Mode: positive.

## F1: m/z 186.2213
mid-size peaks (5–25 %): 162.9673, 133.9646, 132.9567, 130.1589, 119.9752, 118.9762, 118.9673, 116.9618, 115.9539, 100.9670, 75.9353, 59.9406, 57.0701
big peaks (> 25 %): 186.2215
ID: The ion is C12H28N+. RT = 5.7 min

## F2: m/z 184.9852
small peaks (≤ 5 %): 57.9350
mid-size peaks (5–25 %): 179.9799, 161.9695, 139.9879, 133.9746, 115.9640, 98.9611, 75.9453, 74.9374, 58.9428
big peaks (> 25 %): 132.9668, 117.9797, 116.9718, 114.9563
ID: Likely inorganic or metal-containing ion. RT = 5.7 min

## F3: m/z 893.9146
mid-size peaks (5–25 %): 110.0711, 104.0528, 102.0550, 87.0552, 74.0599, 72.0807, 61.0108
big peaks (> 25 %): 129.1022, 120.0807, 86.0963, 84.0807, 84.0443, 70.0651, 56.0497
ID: Fragments with one fitting formula: 129.1022 C6H13N2O+, 120.0807 C8H10N+, 110.0711 C5H8N3+, 102.0550 C4H8NO2+, 87.0552 C3H7N2O+, 86.0963 C5H12N+, 84.0807 C5H10N+, 84.0443 C4H6NO+, 74.0599 C3H8NO+, 72.0807 C4H10N+, 70.0651 C4H8N+, 56.0497 C3H6N+. Often a marker: 120.0807 (phenylalanine immonium), 86.0963 (leucine or isoleucine immonium), 84.0807 (lysine or pipecolate immonium); isomers are possible. RT = 5.7 min

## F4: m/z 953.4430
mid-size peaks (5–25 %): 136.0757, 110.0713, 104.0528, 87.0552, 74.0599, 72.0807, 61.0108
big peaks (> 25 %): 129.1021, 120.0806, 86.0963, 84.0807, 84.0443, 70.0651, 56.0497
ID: Fragments with one fitting formula: 136.0757 C8H10NO+, 129.1021 C6H13N2O+, 120.0806 C8H10N+, 110.0713 C5H8N3+, 87.0552 C3H7N2O+, 86.0963 C5H12N+, 84.0807 C5H10N+, 84.0443 C4H6NO+, 74.0599 C3H8NO+, 72.0807 C4H10N+, 70.0651 C4H8N+, 56.0497 C3H6N+. Often a marker: 136.0757 (tyrosine immonium), 120.0806 (phenylalanine immonium), 86.0963 (leucine or isoleucine immonium); isomers are possible. RT = 5.7 min

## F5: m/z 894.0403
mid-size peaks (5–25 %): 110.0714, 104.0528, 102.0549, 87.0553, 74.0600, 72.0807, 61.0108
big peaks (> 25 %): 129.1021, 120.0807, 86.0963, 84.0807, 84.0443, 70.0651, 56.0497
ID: Fragments with one fitting formula: 129.1021 C6H13N2O+, 120.0807 C8H10N+, 110.0714 C5H8N3+, 102.0549 C4H8NO2+, 87.0553 C3H7N2O+, 86.0963 C5H12N+, 84.0807 C5H10N+, 84.0443 C4H6NO+, 74.0600 C3H8NO+, 72.0807 C4H10N+, 70.0651 C4H8N+, 56.0497 C3H6N+. Often a marker: 120.0807 (phenylalanine immonium), 86.0963 (leucine or isoleucine immonium), 84.0807 (lysine or pipecolate immonium); isomers are possible. RT = 5.7 min

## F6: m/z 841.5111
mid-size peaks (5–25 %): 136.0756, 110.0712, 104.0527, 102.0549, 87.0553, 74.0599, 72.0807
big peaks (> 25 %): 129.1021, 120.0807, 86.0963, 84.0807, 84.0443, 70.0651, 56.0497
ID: Fragments with one fitting formula: 136.0756 C8H10NO+, 129.1021 C6H13N2O+, 120.0807 C8H10N+, 110.0712 C5H8N3+, 102.0549 C4H8NO2+, 87.0553 C3H7N2O+, 86.0963 C5H12N+, 84.0807 C5H10N+, 84.0443 C4H6NO+, 74.0599 C3H8NO+, 72.0807 C4H10N+, 70.0651 C4H8N+, 56.0497 C3H6N+. Often a marker: 120.0807 (phenylalanine immonium), 110.0712 (histidine immonium), 86.0963 (leucine or isoleucine immonium); isomers are possible. RT = 5.8 min

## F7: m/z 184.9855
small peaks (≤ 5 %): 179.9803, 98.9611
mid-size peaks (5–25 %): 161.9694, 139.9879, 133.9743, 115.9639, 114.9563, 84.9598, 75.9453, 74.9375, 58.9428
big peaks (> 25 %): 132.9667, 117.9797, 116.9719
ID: Likely inorganic or metal-containing ion. RT = 5.8 min

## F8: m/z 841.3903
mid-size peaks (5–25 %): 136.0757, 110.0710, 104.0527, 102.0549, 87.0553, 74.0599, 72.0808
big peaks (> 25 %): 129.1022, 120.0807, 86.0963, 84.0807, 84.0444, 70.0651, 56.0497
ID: Fragments with one fitting formula: 136.0757 C8H10NO+, 129.1022 C6H13N2O+, 120.0807 C8H10N+, 110.0710 C5H8N3+, 102.0549 C4H8NO2+, 87.0553 C3H7N2O+, 86.0963 C5H12N+, 84.0807 C5H10N+, 84.0444 C4H6NO+, 74.0599 C3H8NO+, 72.0808 C4H10N+, 70.0651 C4H8N+, 56.0497 C3H6N+. Often a marker: 120.0807 (phenylalanine immonium), 86.0963 (leucine or isoleucine immonium), 84.0807 (lysine or pipecolate immonium); isomers are possible. RT = 5.8 min

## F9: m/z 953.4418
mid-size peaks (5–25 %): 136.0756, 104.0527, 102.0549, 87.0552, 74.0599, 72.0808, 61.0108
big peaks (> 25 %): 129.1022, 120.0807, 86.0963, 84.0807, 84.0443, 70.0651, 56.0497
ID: Fragments with one fitting formula: 136.0756 C8H10NO+, 129.1022 C6H13N2O+, 120.0807 C8H10N+, 102.0549 C4H8NO2+, 87.0552 C3H7N2O+, 86.0963 C5H12N+, 84.0807 C5H10N+, 84.0443 C4H6NO+, 74.0599 C3H8NO+, 72.0808 C4H10N+, 70.0651 C4H8N+, 56.0497 C3H6N+. Often a marker: 136.0756 (tyrosine immonium), 120.0807 (phenylalanine immonium), 86.0963 (leucine or isoleucine immonium); isomers are possible. RT = 5.8 min

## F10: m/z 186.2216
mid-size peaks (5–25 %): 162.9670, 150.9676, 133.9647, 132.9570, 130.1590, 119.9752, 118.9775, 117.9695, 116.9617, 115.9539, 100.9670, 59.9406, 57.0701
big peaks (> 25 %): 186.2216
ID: The ion is C12H28N+. RT = 5.8 min

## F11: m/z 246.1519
mid-size peaks (5–25 %): 200.1473 [C11H22NS+ (CH2O2 lost)], 197.1174, 109.1011 [C8H13+], 87.0262 [C4H7S+], 86.9899 [C3H3OS+], 76.0215 [C2H6NS+], 67.0542 [C5H7+], 58.9952 [C2H3S+], 55.0545 [C4H7+]
big peaks (> 25 %): 246.1517 [C12H24NO2S+ (precursor)], 229.1243, 142.1588 [C9H20N+], 81.0697 [C6H9+], 69.0699 [C5H9+]
ID: The ion is C12H24NO2S+. RT = 5.8 min

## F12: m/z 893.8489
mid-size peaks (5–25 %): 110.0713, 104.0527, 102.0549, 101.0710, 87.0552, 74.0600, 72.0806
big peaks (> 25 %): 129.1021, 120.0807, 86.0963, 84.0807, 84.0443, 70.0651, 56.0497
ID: Fragments with one fitting formula: 129.1021 C6H13N2O+, 120.0807 C8H10N+, 110.0713 C5H8N3+, 102.0549 C4H8NO2+, 101.0710 C4H9N2O+, 87.0552 C3H7N2O+, 86.0963 C5H12N+, 84.0807 C5H10N+, 84.0443 C4H6NO+, 74.0600 C3H8NO+, 72.0806 C4H10N+, 70.0651 C4H8N+, 56.0497 C3H6N+. Often a marker: 120.0807 (phenylalanine immonium), 86.0963 (leucine or isoleucine immonium), 84.0807 (lysine or pipecolate immonium); isomers are possible. RT = 5.8 min

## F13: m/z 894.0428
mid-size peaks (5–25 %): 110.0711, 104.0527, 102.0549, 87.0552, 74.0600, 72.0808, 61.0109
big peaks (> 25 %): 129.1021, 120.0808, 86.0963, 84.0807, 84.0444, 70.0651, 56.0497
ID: Fragments with one fitting formula: 129.1021 C6H13N2O+, 120.0808 C8H10N+, 110.0711 C5H8N3+, 102.0549 C4H8NO2+, 87.0552 C3H7N2O+, 86.0963 C5H12N+, 84.0807 C5H10N+, 84.0444 C4H6NO+, 74.0600 C3H8NO+, 72.0808 C4H10N+, 70.0651 C4H8N+, 56.0497 C3H6N+. Often a marker: 120.0808 (phenylalanine immonium), 86.0963 (leucine or isoleucine immonium), 84.0807 (lysine or pipecolate immonium); isomers are possible. RT = 5.8 min

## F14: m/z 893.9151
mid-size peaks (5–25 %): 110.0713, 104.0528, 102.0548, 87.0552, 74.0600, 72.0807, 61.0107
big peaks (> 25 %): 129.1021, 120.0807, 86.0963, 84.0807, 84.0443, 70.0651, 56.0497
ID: Fragments with one fitting formula: 129.1021 C6H13N2O+, 120.0807 C8H10N+, 110.0713 C5H8N3+, 102.0548 C4H8NO2+, 87.0552 C3H7N2O+, 86.0963 C5H12N+, 84.0807 C5H10N+, 84.0443 C4H6NO+, 74.0600 C3H8NO+, 72.0807 C4H10N+, 70.0651 C4H8N+, 56.0497 C3H6N+. Often a marker: 120.0807 (phenylalanine immonium), 86.0963 (leucine or isoleucine immonium), 84.0807 (lysine or pipecolate immonium); isomers are possible. RT = 5.8 min

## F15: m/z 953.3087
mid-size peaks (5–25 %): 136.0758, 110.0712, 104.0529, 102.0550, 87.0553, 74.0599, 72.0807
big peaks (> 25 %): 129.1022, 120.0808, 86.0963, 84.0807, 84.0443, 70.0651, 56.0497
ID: Fragments with one fitting formula: 136.0758 C8H10NO+, 129.1022 C6H13N2O+, 120.0808 C8H10N+, 110.0712 C5H8N3+, 102.0550 C4H8NO2+, 87.0553 C3H7N2O+, 86.0963 C5H12N+, 84.0807 C5H10N+, 84.0443 C4H6NO+, 74.0599 C3H8NO+, 72.0807 C4H10N+, 70.0651 C4H8N+, 56.0497 C3H6N+. Often a marker: 136.0758 (tyrosine immonium), 120.0808 (phenylalanine immonium), 110.0712 (histidine immonium); isomers are possible. RT = 5.8 min

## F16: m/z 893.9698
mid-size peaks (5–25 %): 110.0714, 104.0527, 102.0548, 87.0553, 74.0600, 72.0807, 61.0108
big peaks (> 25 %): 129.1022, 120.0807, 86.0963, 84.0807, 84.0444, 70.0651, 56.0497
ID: Fragments with one fitting formula: 129.1022 C6H13N2O+, 120.0807 C8H10N+, 110.0714 C5H8N3+, 102.0548 C4H8NO2+, 87.0553 C3H7N2O+, 86.0963 C5H12N+, 84.0807 C5H10N+, 84.0444 C4H6NO+, 74.0600 C3H8NO+, 72.0807 C4H10N+, 70.0651 C4H8N+, 56.0497 C3H6N+. Often a marker: 120.0807 (phenylalanine immonium), 86.0963 (leucine or isoleucine immonium), 84.0807 (lysine or pipecolate immonium); isomers are possible. RT = 5.8 min

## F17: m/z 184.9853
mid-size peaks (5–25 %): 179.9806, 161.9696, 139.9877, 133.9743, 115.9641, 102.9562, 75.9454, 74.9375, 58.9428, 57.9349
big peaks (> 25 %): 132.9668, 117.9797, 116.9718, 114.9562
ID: Likely inorganic or metal-containing ion. RT = 5.8 min

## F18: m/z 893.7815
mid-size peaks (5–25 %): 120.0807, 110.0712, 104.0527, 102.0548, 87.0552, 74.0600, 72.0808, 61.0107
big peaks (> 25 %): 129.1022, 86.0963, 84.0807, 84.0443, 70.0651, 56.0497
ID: Fragments with one fitting formula: 129.1022 C6H13N2O+, 120.0807 C8H10N+, 110.0712 C5H8N3+, 102.0548 C4H8NO2+, 87.0552 C3H7N2O+, 86.0963 C5H12N+, 84.0807 C5H10N+, 84.0443 C4H6NO+, 74.0600 C3H8NO+, 72.0808 C4H10N+, 70.0651 C4H8N+, 56.0497 C3H6N+. Often a marker: 120.0807 (phenylalanine immonium), 86.0963 (leucine or isoleucine immonium), 84.0807 (lysine or pipecolate immonium); isomers are possible. RT = 5.8 min

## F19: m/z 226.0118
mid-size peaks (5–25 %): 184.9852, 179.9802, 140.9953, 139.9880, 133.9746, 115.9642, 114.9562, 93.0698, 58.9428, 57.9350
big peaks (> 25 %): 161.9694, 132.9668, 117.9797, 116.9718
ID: Likely inorganic or metal-containing ion. RT = 5.8 min

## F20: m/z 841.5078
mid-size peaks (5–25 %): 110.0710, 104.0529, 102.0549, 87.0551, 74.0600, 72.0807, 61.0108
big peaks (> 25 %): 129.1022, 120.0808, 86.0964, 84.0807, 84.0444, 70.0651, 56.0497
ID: Fragments with one fitting formula: 129.1022 C6H13N2O+, 120.0808 C8H10N+, 110.0710 C5H8N3+, 102.0549 C4H8NO2+, 87.0551 C3H7N2O+, 86.0964 C5H12N+, 84.0807 C5H10N+, 84.0444 C4H6NO+, 74.0600 C3H8NO+, 72.0807 C4H10N+, 70.0651 C4H8N+, 56.0497 C3H6N+. Often a marker: 120.0808 (phenylalanine immonium), 86.0964 (leucine or isoleucine immonium), 84.0807 (lysine or pipecolate immonium); isomers are possible. RT = 5.8 min

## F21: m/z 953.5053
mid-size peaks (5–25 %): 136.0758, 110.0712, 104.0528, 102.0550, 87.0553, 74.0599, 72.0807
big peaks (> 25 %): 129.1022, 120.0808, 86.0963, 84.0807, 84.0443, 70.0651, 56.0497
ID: Fragments with one fitting formula: 136.0758 C8H10NO+, 129.1022 C6H13N2O+, 120.0808 C8H10N+, 110.0712 C5H8N3+, 102.0550 C4H8NO2+, 87.0553 C3H7N2O+, 86.0963 C5H12N+, 84.0807 C5H10N+, 84.0443 C4H6NO+, 74.0599 C3H8NO+, 72.0807 C4H10N+, 70.0651 C4H8N+, 56.0497 C3H6N+. Often a marker: 136.0758 (tyrosine immonium), 120.0808 (phenylalanine immonium), 86.0963 (leucine or isoleucine immonium); isomers are possible. RT = 5.9 min

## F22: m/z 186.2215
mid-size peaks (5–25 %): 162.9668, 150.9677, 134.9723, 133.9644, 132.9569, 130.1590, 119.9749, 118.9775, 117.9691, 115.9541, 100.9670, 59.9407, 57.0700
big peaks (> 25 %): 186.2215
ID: The ion is C12H28N+. RT = 5.9 min

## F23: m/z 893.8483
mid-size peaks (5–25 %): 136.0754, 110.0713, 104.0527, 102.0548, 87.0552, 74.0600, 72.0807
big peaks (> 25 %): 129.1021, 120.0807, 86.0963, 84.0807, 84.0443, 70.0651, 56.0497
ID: Fragments with one fitting formula: 136.0754 C8H10NO+, 129.1021 C6H13N2O+, 120.0807 C8H10N+, 110.0713 C5H8N3+, 102.0548 C4H8NO2+, 87.0552 C3H7N2O+, 86.0963 C5H12N+, 84.0807 C5H10N+, 84.0443 C4H6NO+, 74.0600 C3H8NO+, 72.0807 C4H10N+, 70.0651 C4H8N+, 56.0497 C3H6N+. Often a marker: 120.0807 (phenylalanine immonium), 86.0963 (leucine or isoleucine immonium), 84.0807 (lysine or pipecolate immonium); isomers are possible. RT = 5.9 min

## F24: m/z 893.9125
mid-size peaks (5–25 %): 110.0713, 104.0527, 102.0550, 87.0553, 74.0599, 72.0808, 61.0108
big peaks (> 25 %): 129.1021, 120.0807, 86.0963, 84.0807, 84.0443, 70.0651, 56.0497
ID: Fragments with one fitting formula: 129.1021 C6H13N2O+, 120.0807 C8H10N+, 110.0713 C5H8N3+, 102.0550 C4H8NO2+, 87.0553 C3H7N2O+, 86.0963 C5H12N+, 84.0807 C5H10N+, 84.0443 C4H6NO+, 74.0599 C3H8NO+, 72.0808 C4H10N+, 70.0651 C4H8N+, 56.0497 C3H6N+. Often a marker: 120.0807 (phenylalanine immonium), 86.0963 (leucine or isoleucine immonium), 84.0807 (lysine or pipecolate immonium); isomers are possible. RT = 5.9 min

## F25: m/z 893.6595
mid-size peaks (5–25 %): 120.0807 [C8H10N+], 110.0712, 104.0527, 102.0549 [C4H8NO2+], 87.0552 [C3H7N2O+], 74.0600 [C3H8NO+], 72.0808 [C4H10N+], 61.0109
big peaks (> 25 %): 129.1022 [C6H13N2O+], 86.0963 [C5H12N+], 84.0807 [C5H10N+], 84.0443 [C4H6NO+], 70.0651 [C4H8N+], 56.0497 [C3H6N+]
ID: Best ion formula, uncertain: C52H90N2NaO8+. This ion alone may not settle the call. RT = 5.9 min

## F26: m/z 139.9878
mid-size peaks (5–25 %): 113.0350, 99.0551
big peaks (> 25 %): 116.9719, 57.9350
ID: Likely inorganic or metal-containing ion. RT = 5.9 min

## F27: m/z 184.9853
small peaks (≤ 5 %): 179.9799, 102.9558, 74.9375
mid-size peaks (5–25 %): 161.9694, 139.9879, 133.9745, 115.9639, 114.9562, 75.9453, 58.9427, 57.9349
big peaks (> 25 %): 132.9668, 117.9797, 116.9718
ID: Likely inorganic or metal-containing ion. RT = 5.9 min

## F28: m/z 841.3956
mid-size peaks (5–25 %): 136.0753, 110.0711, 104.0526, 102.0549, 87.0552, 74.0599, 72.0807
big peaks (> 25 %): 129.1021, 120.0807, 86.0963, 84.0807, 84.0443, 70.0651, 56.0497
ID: Fragments with one fitting formula: 129.1021 C6H13N2O+, 120.0807 C8H10N+, 110.0711 C5H8N3+, 102.0549 C4H8NO2+, 87.0552 C3H7N2O+, 86.0963 C5H12N+, 84.0807 C5H10N+, 84.0443 C4H6NO+, 74.0599 C3H8NO+, 72.0807 C4H10N+, 70.0651 C4H8N+, 56.0497 C3H6N+. Often a marker: 120.0807 (phenylalanine immonium), 86.0963 (leucine or isoleucine immonium), 84.0807 (lysine or pipecolate immonium); isomers are possible. RT = 5.9 min

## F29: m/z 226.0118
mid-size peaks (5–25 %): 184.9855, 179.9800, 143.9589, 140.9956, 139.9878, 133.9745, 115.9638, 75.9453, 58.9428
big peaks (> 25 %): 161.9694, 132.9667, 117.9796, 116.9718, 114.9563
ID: Likely inorganic or metal-containing ion. RT = 5.9 min

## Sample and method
Species: Mus musculus
Instrument: Q Exactive
This injection: genotype: wild type; extract: 70% methanol; material: liver
Dataset: BAAT knockout mouse metabolome
Tags: Mouse, bile acid, BAAT
